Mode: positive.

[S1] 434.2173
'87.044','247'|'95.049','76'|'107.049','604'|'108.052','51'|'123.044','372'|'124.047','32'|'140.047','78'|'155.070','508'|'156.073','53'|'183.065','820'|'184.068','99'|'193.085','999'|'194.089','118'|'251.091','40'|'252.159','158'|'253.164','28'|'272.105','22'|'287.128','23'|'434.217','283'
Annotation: Tentative composition C23H32NO7+. This scan alone may not settle the call. Confidence 0.78. Retention time: 3.6 min.

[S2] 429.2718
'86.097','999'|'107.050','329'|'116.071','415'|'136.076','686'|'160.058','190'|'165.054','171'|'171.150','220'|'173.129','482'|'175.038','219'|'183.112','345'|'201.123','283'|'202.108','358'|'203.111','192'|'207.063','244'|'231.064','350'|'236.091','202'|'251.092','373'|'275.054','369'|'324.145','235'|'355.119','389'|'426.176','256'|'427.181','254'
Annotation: Ion C20H37N4O6+, likely [M+H]+ of C20H36N4O6; structure open. Likely class: Polypeptides. This scan alone may not settle the call. Confidence 0.87. Retention time: 3.9 min.

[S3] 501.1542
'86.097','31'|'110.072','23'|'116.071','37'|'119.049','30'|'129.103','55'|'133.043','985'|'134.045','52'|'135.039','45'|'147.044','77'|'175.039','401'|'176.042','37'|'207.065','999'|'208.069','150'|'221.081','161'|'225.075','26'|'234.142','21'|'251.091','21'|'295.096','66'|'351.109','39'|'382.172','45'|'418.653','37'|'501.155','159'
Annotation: Formula candidates: C21H29N2O10S+, score 0.11. Retention time: 3.6 min.

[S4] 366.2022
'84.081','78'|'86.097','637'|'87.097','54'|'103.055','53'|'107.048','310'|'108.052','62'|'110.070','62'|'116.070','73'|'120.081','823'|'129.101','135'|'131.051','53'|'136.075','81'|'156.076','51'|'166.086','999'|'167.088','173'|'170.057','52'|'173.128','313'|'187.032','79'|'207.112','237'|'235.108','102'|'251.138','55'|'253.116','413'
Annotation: [M+H]+ of C18H27N3O5; a weak lead is Ser-Phe-Leu, CC(C)CC(NC(=O)C(Cc1ccccc1)NC(=O)C(N)CO)C(=O)O or something close to it. Likely class: Polypeptides. Confidence 0.52. Retention time: 3.8 min.

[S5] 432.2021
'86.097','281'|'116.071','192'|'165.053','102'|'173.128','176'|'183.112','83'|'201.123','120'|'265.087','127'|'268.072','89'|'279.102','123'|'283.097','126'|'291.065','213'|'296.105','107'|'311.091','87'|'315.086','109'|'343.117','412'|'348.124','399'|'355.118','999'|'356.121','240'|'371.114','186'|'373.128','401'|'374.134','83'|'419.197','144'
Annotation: Neutral losses: C3H9N to 373.128. Low-mass fragments fit 116.071 C5H10NO2+, 86.097 C5H12N+. Possible markers: 86.097 (leucine or isoleucine immonium). Retention time: 3.9 min.

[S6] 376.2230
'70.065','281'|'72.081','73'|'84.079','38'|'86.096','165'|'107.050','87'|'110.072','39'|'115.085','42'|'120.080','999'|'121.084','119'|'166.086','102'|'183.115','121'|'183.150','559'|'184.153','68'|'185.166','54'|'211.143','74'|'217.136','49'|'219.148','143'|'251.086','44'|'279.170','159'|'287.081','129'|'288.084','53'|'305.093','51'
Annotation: Fragment formulas: 279.170 C15H23N2O3+, 219.148 C13H19N2O+, 183.150 C10H19N2O+, 120.080 C8H10N+, 86.096 C5H12N+, 70.065 C4H8N+. Ion C20H30N3O4+, likely [M+H]+ of C20H29N3O4; structure open. Confidence 0.80. Retention time: 4.1 min.
Ranked candidates for C20H29N3O4 [M+H]+: Pro-Leu-Phe, CC(C)CC(NC(=O)C1CCCN1)C(=O)NC(Cc1ccccc1)C(=O)O 0.23; Phe-Pro-Ile, CCC(C)C(NC(=O)C1CCCN1C(=O)C(N)Cc1ccccc1)C(=O)O 0.11; something else 0.66

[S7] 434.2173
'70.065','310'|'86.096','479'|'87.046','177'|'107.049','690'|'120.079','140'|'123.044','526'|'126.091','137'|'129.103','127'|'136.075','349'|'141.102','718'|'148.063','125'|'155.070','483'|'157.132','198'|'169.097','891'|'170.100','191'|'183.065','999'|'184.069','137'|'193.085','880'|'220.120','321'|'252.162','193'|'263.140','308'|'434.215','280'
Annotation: Tentative composition C23H32NO7+. This scan alone may not settle the call. Confidence 0.78. Retention time: 3.5 min.

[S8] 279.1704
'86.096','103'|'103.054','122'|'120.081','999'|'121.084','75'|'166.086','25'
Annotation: [M+H]+ of C15H22N2O3; a weak lead is H-Phe-Leu-OH, CC(C)CC(NC(=O)C(N)Cc1ccccc1)C(=O)O or something close to it. Likely class: Carboxylic acids and derivatives. Confidence 0.55. Retention time: 3.7 min.

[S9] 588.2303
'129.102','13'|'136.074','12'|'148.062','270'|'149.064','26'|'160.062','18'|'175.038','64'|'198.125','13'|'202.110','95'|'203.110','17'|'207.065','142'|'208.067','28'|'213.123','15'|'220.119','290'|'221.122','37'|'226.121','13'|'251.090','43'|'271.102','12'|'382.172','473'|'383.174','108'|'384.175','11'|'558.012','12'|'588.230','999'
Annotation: Main product ions: 220.119 C10H14N5O+, 148.062 C6H6N5+. Tentative composition C27H34N5O10+. Confidence 0.54. Retention time: 3.6 min.
Ranked candidates for C27H33N5O10 [M+H]+: COc1cc(C=CC(=O)OCC2OC(OCC(C)=CCNc3ncnc4nc[nH]c34)C(O)C(O)C2O)cc(OC)c1O (in silico) 0.10; something else 0.90

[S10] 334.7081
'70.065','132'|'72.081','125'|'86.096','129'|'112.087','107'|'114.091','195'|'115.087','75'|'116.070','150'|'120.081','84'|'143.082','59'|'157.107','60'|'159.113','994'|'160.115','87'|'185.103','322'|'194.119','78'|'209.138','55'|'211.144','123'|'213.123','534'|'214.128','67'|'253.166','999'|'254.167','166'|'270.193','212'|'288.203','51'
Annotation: Low-mass fragments fit 116.070 C5H10NO2+, 114.091 C6H12NO+, 70.065 C4H8N+. Retention time: 3.4 min.

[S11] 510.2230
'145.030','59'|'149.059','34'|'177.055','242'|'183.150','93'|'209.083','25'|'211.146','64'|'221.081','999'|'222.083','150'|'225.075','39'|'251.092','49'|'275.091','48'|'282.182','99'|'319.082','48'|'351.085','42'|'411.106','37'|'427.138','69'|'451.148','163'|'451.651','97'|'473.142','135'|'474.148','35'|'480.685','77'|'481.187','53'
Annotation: Neutral losses: C3H9N to 451.148. Formula candidates: C27H32N3O7+, score 0.19. Retention time: 4.1 min.

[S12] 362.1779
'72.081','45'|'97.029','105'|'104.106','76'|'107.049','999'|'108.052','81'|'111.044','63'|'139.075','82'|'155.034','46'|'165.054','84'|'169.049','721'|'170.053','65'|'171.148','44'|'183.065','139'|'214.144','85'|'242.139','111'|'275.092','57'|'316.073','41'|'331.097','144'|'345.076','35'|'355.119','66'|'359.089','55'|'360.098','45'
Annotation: Low-mass fragments fit 107.049 C7H7O+, 104.106 C5H14NO+, 97.029 C5H5O2+. Retention time: 3.8 min.

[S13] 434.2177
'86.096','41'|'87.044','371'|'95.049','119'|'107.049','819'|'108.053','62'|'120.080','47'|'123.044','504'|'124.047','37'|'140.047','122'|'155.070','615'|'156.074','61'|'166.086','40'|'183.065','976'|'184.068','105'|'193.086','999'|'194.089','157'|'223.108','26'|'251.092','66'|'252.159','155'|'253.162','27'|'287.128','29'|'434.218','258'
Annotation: Tentative composition C23H32NO7+. This scan alone may not settle the call. Confidence 0.78. Retention time: 3.7 min.

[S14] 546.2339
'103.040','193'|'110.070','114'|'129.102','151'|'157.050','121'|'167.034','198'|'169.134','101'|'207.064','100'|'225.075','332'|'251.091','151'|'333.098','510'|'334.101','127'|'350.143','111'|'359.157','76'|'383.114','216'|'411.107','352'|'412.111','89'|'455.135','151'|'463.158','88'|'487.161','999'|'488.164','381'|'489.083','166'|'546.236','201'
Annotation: Neutral losses: C3H9N to 487.161. Low-mass fragments fit 169.134 C9H17N2O+. Retention time: 4.1 min.

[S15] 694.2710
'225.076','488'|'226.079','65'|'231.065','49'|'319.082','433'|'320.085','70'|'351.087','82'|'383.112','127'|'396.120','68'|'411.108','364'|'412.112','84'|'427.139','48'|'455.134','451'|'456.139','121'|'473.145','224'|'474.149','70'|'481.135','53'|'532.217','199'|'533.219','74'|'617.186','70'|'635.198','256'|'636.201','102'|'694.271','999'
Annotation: Neutral losses: C3H9N to 635.198, C6H10O5 to 532.217. Retention time: 3.4 min.

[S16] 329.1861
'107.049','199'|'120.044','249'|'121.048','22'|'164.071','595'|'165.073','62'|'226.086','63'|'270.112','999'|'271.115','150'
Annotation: Neutral losses: C3H9N to 270.112. Ion C19H25N2O3+, likely [M]+ of C19H25N2O3; structure open. Likely class: Benzene and substituted derivatives. Confidence 0.87. Retention time: 4.1 min.
Ranked candidates for C19H25N2O3 [M]+: C[N+](C)(C)CCOC(=O)c1ccc(NCc2ccccc2O)cc1 (in silico) 0.21; something else 0.79

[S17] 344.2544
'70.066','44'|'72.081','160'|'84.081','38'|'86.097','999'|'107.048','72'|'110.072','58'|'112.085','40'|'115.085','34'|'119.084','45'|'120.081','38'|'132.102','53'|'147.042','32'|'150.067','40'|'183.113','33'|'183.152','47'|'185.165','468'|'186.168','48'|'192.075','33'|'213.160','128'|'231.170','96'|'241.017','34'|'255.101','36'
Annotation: [M+H]+ of C17H33N3O4; a weak lead is Val-Leu-Ile, CCC(C)C(NC(=O)C(CC(C)C)NC(=O)C(N)C(C)C)C(=O)O or something close to it. Likely class: Polypeptides. Confidence 0.51. Retention time: 4.0 min.
Ranked candidates for C17H33N3O4 [M+H]+: Val-Ile-Ile, CCC(C)C(NC(=O)C(NC(=O)C(N)C(C)C)C(C)CC)C(=O)O 0.06; Val-Ile-Leu, CCC(C)C(NC(=O)C(N)C(C)C)C(=O)NC(CC(C)C)C(=O)O 0.04; Val-Leu-Ile, CCC(C)C(NC(=O)C(CC(C)C)NC(=O)C(N)C(C)C)C(=O)O 0.03; something else 0.87

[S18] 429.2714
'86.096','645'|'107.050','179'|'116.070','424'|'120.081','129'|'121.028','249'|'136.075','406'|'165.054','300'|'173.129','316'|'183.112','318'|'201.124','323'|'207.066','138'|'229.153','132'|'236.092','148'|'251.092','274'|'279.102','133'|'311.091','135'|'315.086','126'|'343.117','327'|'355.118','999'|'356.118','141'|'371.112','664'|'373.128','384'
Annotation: Ion C20H37N4O6+, likely [M+H]+ of C20H36N4O6; structure open. Likely class: Polypeptides. This scan alone may not settle the call. Confidence 0.90. Retention time: 3.9 min.

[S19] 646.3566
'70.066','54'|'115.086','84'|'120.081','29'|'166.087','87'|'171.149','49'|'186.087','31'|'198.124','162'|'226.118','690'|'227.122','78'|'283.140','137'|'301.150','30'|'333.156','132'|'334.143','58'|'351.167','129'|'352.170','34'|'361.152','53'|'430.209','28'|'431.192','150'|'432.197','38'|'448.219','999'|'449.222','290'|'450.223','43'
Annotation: Likely CC(C)C(N)C(=O)NC(C(=O)N1CCCC1C(=O)NC(CCC(N)=O)C(=O)NCC(=O)NC(Cc1ccccc1)C(=O)O)C(C)C or a close isomer (C31H47N7O8, [M+H]+). Likely class: Polypeptides. Confidence 0.77. Retention time: 3.8 min.
Ranked candidates for C31H47N7O8 [M+H]+: CC(C)C(N)C(=O)NC(C(=O)N1CCCC1C(=O)NC(CCC(N)=O)C(=O)NCC(=O)NC(Cc1ccccc1)C(=O)O)C(C)C 0.77; something else 0.23

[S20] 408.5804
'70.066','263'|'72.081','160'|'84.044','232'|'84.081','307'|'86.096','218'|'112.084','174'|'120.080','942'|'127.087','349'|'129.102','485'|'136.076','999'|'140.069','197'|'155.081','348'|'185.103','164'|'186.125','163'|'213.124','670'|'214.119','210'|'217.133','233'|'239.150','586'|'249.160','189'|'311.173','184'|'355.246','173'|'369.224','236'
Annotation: Low-mass fragments fit 136.076 C8H10NO+, 129.102 C6H13N2O+, 120.080 C8H10N+. Possible markers: 136.076 (tyrosine immonium), 120.080 (phenylalanine immonium). Retention time: 4.0 min.

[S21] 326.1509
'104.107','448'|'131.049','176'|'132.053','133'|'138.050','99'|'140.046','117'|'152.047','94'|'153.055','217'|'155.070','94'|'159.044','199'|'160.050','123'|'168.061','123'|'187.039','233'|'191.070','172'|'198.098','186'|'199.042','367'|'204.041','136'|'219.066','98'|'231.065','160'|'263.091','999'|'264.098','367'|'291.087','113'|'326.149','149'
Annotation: Low-mass fragments fit 155.070 C8H11O3+, 153.055 C8H9O3+, 104.107 C5H14NO+. Possible markers: 104.107 (choline). Retention time: 3.9 min.

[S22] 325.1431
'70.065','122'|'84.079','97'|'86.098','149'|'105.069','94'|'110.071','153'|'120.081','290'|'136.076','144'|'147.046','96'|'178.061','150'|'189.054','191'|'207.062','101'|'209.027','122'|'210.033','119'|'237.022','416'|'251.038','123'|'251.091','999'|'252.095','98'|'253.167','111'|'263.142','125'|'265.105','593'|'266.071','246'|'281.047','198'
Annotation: Low-mass fragments fit 136.076 C8H10NO+, 120.081 C8H10N+, 110.071 C5H8N3+. Possible markers: 120.081 (phenylalanine immonium), 110.071 (histidine immonium). Retention time: 3.7 min.

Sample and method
Source given for the study: food metagenome
Acquired on: maXis
Preparation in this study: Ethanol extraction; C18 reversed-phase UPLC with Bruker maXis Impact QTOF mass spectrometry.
Run details: material: food; method: C18 RP-UPLC, Bruker maXis Impact QTOF; extract: ethanol
Data set: ONR - Human Diet - QTOF
Accession: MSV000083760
